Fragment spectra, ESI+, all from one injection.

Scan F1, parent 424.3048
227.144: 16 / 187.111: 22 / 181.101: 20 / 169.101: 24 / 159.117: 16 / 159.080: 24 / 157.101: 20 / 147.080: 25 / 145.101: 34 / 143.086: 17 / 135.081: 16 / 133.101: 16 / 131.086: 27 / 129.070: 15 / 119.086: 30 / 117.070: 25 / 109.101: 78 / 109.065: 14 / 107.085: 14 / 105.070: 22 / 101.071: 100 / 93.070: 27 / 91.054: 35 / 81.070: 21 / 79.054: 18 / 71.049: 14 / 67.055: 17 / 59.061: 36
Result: Ion C24H42NO5+, likely [M+NH4]+ of C24H38O5; structure open. (p = 0.77). Elutes at 4.3 min.
Peaks:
67.055 C5H7+
71.049 C4H7O+
79.054 C6H7+
81.070 C6H9+
91.054 C7H7+
93.070 C7H9+
105.070 C8H9+
107.085 C8H11+
109.065 C7H9O+
109.101 C8H13+
117.070 C9H9+
119.086 C9H11+
129.070 C10H9+
131.086 C10H11+
133.101 C10H13+
135.081 C9H11O+
143.086 C11H11+
145.101 C11H13+
147.080 C10H11O+
157.101 C12H13+
159.080 C11H11O+
159.117 C12H15+
169.101 C13H13+
181.101 C14H13+
187.111 C13H15O+
227.144 C16H19O+

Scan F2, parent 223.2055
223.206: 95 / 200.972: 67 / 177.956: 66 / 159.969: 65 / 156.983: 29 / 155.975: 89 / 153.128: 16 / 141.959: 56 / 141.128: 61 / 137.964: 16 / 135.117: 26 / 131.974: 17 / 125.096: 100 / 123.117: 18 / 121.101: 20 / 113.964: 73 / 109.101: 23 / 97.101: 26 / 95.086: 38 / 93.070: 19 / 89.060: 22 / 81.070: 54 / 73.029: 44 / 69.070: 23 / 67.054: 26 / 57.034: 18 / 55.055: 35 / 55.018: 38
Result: Ion C15H27O+, likely [M+H]+ of C15H26O; structure open. (p = 0.88). Elutes at 4.3 min.
Peaks:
55.018 C3H3O+
55.055 C4H7+
57.034 C3H5O+
67.054 C5H7+
69.070 C5H9+
81.070 C6H9+
93.070 C7H9+
95.086 C7H11+
97.101 C7H13+
109.101 C8H13+
121.101 C9H13+
123.117 C9H15+
125.096 C8H13O+ (C7H14 lost)
135.117 C10H15+ (C5H12O lost)
141.128 C9H17O+ (C6H10 lost)
153.128 C10H17O+ (C5H10 lost)
223.206 C15H27O+ (precursor)

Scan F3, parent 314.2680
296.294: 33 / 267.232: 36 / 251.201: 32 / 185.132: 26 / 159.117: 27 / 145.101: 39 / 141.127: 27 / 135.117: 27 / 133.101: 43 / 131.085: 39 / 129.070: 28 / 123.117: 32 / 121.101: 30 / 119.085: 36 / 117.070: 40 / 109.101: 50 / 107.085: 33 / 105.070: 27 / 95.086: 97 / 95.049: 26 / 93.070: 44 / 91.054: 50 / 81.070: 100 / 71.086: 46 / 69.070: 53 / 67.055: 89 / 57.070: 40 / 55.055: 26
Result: A weak lead: FA 18:2;O, C18H32O3, [M+NH4]+. (p = 0.55). Elutes at 4.3 min.
Peaks:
55.055 C4H7+
57.070 C4H9+
67.055 C5H7+
69.070 C5H9+
71.086 C5H11+
81.070 C6H9+
91.054 C7H7+
93.070 C7H9+
95.049 C6H7O+
95.086 C7H11+
105.070 C8H9+
107.085 C8H11+
109.101 C8H13+
117.070 C9H9+
119.085 C9H11+
121.101 C9H13+
123.117 C9H15+
129.070 C10H9+
131.085 C10H11+
133.101 C10H13+
135.117 C10H15+
141.127 C9H17O+
145.101 C11H13+
159.117 C12H15+
251.201 C16H27O2+ (C2H9NO lost)
267.232 C17H31O2+ (CH5NO lost)

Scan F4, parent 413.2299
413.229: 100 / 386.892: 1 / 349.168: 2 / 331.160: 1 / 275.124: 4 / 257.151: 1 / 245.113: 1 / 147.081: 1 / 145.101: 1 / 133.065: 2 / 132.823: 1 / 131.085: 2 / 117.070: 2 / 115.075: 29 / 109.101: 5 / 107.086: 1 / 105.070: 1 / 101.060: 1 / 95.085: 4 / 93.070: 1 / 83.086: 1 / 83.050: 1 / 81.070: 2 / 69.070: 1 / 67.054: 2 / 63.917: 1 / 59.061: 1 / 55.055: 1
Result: Tentative composition C23H34NaO5+. (p = 0.60). Elutes at 4.3 min.
Peaks:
55.055 C4H7+
67.054 C5H7+
69.070 C5H9+
81.070 C6H9+
83.086 C6H11+
93.070 C7H9+
95.085 C7H11+
101.060 C5H9O2+
105.070 C8H9+
107.086 C8H11+
109.101 C8H13+
115.075 C6H11O2+
117.070 C9H9+
131.085 C10H11+
133.065 C9H9O+
145.101 C11H13+
257.151 C15H22NaO2+
413.229 C23H34NaO5+ (precursor)

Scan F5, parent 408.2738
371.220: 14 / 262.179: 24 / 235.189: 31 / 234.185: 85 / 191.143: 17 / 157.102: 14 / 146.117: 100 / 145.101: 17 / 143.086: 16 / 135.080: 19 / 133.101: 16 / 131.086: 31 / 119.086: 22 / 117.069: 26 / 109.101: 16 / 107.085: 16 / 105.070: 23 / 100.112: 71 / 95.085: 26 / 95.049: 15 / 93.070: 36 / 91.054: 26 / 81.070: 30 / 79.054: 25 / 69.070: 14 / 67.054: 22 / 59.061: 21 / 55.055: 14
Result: Tentative composition C23H38NO5+. (p = 0.86). Elutes at 4.3 min.
Peaks:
55.055 C4H7+
67.054 C5H7+
69.070 C5H9+
79.054 C6H7+
81.070 C6H9+
91.054 C7H7+
93.070 C7H9+
95.049 C6H7O+
95.085 C7H11+
105.070 C8H9+
107.085 C8H11+
109.101 C8H13+
117.069 C9H9+
119.086 C9H11+
131.086 C10H11+
133.101 C10H13+
135.080 C9H11O+
143.086 C11H11+
145.101 C11H13+
157.102 C12H13+
191.143 C13H19O+
234.185 C15H24NO+
262.179 C16H24NO2+

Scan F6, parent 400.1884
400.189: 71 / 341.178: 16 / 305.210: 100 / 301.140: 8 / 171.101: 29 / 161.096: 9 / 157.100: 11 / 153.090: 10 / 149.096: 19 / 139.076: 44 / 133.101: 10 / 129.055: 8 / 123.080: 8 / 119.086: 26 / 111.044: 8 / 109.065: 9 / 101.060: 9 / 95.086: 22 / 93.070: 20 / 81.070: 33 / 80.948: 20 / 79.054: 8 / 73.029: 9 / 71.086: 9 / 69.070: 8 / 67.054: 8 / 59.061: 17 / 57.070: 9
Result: Composition C24H27NNaO3+; not identified further. Class: Benzene and substituted derivatives. Another ion of the same compound would help confirm this. (p = 0.98). Elutes at 4.3 min.
Peaks:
57.070 C4H9+
67.054 C5H7+
69.070 C5H9+
71.086 C5H11+
73.029 C3H5O2+
79.054 C6H7+
81.070 C6H9+
93.070 C7H9+
95.086 C7H11+
101.060 C5H9O2+
109.065 C7H9O+
111.044 C6H7O2+
119.086 C9H11+
123.080 C8H11O+
129.055 C6H9O3+
133.101 C10H13+
139.076 C8H11O2+
149.096 C10H13O+
153.090 C9H13O2+
157.100 C12H13+
161.096 C11H13O+
171.101 C9H15O3+
341.178 C24H23NO+•
400.189 C24H27NNaO3+ (precursor)

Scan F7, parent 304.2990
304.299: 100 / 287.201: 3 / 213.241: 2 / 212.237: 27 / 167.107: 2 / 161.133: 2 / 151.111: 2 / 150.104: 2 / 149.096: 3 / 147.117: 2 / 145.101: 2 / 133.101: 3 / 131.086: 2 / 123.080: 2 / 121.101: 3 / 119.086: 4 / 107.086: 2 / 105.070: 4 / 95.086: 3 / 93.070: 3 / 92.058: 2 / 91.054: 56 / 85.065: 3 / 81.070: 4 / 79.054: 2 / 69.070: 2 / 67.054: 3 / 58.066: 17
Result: Tentatively Benzododecinium, CCCCCCCCCCCC[N+](C)(C)Cc1ccccc1 or a related isomer (C21H38N, [M]+). Class: Benzene and substituted derivatives. (p = 0.65). Elutes at 4.4 min.
Peaks:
58.066 C3H8N+
67.054 C5H7+
81.070 C6H9+
91.054 C7H7+
93.070 C7H9+
95.086 C7H11+
105.070 C8H9+
107.086 C8H11+
119.086 C9H11+
121.101 C9H13+
133.101 C10H13+
145.101 C11H13+
212.237 C14H30N+ (C7H8 lost)
304.299 C21H38N+ (precursor)
Chance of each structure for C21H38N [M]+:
0.65 Benzododecinium, CCCCCCCCCCCC[N+](C)(C)Cc1ccccc1
0.35 something else

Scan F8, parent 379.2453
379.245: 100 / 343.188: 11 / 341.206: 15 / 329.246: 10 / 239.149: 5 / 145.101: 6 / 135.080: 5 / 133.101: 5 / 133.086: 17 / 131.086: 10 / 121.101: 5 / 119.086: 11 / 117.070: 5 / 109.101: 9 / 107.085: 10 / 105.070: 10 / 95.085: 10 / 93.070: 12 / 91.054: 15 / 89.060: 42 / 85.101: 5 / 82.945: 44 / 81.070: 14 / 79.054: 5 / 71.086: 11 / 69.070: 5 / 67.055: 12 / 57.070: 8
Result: Ion C20H36NaO5+, likely [M+Na]+ of C20H36O5; structure open. This scan alone may not settle the call. (p = 0.90). Elutes at 4.4 min.
Peaks:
57.070 C4H9+
67.055 C5H7+
69.070 C5H9+
71.086 C5H11+
79.054 C6H7+
81.070 C6H9+
85.101 C6H13+
91.054 C7H7+
93.070 C7H9+
95.085 C7H11+
105.070 C8H9+
107.085 C8H11+
109.101 C8H13+
117.070 C9H9+
119.086 C9H11+
121.101 C9H13+
131.086 C10H11+
133.101 C10H13+
135.080 C9H11O+
145.101 C11H13+
379.245 C20H36NaO5+ (precursor)

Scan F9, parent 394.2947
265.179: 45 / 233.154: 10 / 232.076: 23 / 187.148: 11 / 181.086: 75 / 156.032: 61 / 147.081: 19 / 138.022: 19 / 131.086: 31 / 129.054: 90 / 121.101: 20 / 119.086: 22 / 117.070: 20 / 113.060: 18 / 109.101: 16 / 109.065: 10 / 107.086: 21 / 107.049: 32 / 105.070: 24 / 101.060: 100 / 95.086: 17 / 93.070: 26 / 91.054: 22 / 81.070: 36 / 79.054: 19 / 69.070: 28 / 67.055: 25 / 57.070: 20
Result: Tentative composition C23H40NO4+. (p = 0.83). Elutes at 4.4 min.
Peaks:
57.070 C4H9+
67.055 C5H7+
69.070 C5H9+
79.054 C6H7+
81.070 C6H9+
91.054 C7H7+
93.070 C7H9+
95.086 C7H11+
101.060 C5H9O2+
105.070 C8H9+
107.049 C7H7O+
107.086 C8H11+
109.065 C7H9O+
109.101 C8H13+
113.060 C6H9O2+
117.070 C9H9+
119.086 C9H11+
121.101 C9H13+
129.054 C6H9O3+
131.086 C10H11+
147.081 C10H11O+
181.086 C10H13O3+
187.148 C14H19+
233.154 C15H21O2+
265.179 C16H25O3+

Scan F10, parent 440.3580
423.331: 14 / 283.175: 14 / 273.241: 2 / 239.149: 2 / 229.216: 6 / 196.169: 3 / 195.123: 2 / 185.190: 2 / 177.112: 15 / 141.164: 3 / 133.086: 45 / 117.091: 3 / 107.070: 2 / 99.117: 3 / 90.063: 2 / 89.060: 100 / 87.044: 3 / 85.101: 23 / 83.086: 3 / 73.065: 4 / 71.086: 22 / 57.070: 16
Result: Tentatively CCCCCCCCCCOCCOCCOCCOCCOCCOCCO or a related isomer (C22H46O7, [M+NH4]+). Class: Organooxygen compounds. (p = 0.64). Elutes at 4.4 min.
Peaks:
57.070 C4H9+
71.086 C5H11+
73.065 C4H9O+
85.101 C6H13+
89.060 C4H9O2+
133.086 C6H13O3+
177.112 C8H17O4+
229.216 C14H29O2+
283.175 C12H27O7+
423.331 C22H47O7+ (NH3 lost)
Chance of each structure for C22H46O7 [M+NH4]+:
0.64 CCCCCCCCCCOCCOCCOCCOCCOCCOCCO
0.06 CC(C)CCCCCCCOCCOCCOCCOCCOCCOCCO
0.30 something else

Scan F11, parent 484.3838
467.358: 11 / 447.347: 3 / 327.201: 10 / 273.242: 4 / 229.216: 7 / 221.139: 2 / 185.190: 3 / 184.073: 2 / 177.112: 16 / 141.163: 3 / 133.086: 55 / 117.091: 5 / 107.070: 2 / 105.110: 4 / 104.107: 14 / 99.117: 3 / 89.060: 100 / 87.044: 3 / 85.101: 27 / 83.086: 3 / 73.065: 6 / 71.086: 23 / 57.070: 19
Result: Tentatively CCCCCCCCCCOCCOCCOCCOCCOCCOCCOCCO or a related isomer (C24H50O8, [M+NH4]+). (p = 0.68). Elutes at 4.4 min.
Peaks:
57.070 C4H9+
71.086 C5H11+
73.065 C4H9O+
85.101 C6H13+
89.060 C4H9O2+
117.091 C6H13O2+
133.086 C6H13O3+
177.112 C8H17O4+
229.216 C14H29O2+
327.201 C14H31O8+
467.358 C24H51O8+ (NH3 lost)
Chance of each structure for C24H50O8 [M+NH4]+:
0.68 CCCCCCCCCCOCCOCCOCCOCCOCCOCCOCCO
0.32 something else

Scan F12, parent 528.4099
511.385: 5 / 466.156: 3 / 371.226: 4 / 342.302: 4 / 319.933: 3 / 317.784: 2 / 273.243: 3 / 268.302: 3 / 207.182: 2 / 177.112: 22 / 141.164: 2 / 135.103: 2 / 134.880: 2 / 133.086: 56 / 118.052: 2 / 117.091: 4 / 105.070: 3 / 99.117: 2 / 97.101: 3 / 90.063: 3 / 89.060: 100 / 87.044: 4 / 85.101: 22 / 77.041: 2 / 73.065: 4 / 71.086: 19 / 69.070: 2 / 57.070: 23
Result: Likely CCCCCCCCCCOCCOCCOCCOCCOCCOCCOCCOCCO or a close isomer (C26H54O9, [M+NH4]+). Class: Organooxygen compounds. (p = 0.70). Elutes at 4.4 min.
Peaks:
57.070 C4H9+
71.086 C5H11+
73.065 C4H9O+
85.101 C6H13+
89.060 C4H9O2+
117.091 C6H13O2+
133.086 C6H13O3+
177.112 C8H17O4+
511.385 C26H55O9+ (NH3 lost)
Chance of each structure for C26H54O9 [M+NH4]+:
0.70 CCCCCCCCCCOCCOCCOCCOCCOCCOCCOCCOCCO
0.30 something else

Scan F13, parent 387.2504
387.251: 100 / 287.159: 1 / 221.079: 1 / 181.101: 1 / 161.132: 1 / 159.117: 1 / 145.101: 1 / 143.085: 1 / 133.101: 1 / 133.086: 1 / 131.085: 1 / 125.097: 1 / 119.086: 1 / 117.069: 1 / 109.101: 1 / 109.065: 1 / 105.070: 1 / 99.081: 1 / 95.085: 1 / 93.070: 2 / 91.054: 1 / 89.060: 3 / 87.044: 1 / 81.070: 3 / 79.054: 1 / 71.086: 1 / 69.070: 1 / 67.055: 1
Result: Tentative composition C24H35O4+. This scan alone may not settle the call. (p = 0.76). Elutes at 4.4 min.
Peaks:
67.055 C5H7+
69.070 C5H9+
71.086 C5H11+
79.054 C6H7+
81.070 C6H9+
87.044 C4H7O2+
91.054 C7H7+
93.070 C7H9+
95.085 C7H11+
99.081 C6H11O+
105.070 C8H9+
109.065 C7H9O+
109.101 C8H13+
117.069 C9H9+
119.086 C9H11+
125.097 C8H13O+
131.085 C10H11+
133.101 C10H13+
143.085 C11H11+
145.101 C11H13+
159.117 C12H15+
161.132 C12H17+
181.101 C14H13+
387.251 C24H35O4+ (precursor)

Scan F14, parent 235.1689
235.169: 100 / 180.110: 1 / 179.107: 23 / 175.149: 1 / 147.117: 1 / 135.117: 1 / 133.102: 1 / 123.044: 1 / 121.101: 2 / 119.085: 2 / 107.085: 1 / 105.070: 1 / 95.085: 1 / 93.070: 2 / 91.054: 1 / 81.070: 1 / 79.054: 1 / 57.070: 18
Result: Likely 3,5-Ditert-butyl-4-hydroxybenzaldehyde, CC(C)(C)c1cc(C=O)cc(C(C)(C)C)c1O (C15H22O2, [M+H]+). (p = 0.86). Elutes at 4.4 min.
Peaks:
57.070 C4H9+
91.054 C7H7+ benzyl/tropylium
93.070 C7H9+
119.085 C9H11+
121.101 C9H13+
123.044 C7H7O2+
147.117 C11H15+ (C4H8O2 lost)
179.107 C11H15O2+ (C4H8 lost)
235.169 C15H23O2+ (precursor)
Chance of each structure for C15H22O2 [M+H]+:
0.86 3,5-Ditert-butyl-4-hydroxybenzaldehyde, CC(C)(C)c1cc(C=O)cc(C(C)(C)C)c1O
0.06 3,5-Di-tert-butylsalicylaldehyde, CC(C)(C)c1cc(C=O)c(O)c(C(C)(C)C)c1
0.08 something else

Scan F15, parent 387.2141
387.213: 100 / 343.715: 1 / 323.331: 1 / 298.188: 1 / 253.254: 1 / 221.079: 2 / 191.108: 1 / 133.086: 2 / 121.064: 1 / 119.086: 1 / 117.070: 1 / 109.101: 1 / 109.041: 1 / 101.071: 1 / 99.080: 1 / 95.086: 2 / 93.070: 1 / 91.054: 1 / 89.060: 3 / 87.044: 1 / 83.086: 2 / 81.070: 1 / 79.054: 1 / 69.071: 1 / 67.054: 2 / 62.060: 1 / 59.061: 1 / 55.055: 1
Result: Tentative composition C21H32NaO5+. (p = 0.81). Elutes at 4.4 min.
Peaks:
55.055 C4H7+
67.054 C5H7+
69.071 C5H9+
79.054 C6H7+
81.070 C6H9+
83.086 C6H11+
87.044 C4H7O2+
91.054 C7H7+
93.070 C7H9+
95.086 C7H11+
99.080 C6H11O+
109.101 C8H13+
117.070 C9H9+
119.086 C9H11+
121.064 C8H9O+
221.079 C10H14NaO4+
387.213 C21H32NaO5+ (precursor)

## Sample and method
Source given for the study: environmental samples
Mass spectrometer: Q Exactive
Preparation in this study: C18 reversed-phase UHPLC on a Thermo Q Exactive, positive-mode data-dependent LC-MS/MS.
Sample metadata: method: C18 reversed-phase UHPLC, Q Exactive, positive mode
Study: EMP 500 Metabolomics
Keywords: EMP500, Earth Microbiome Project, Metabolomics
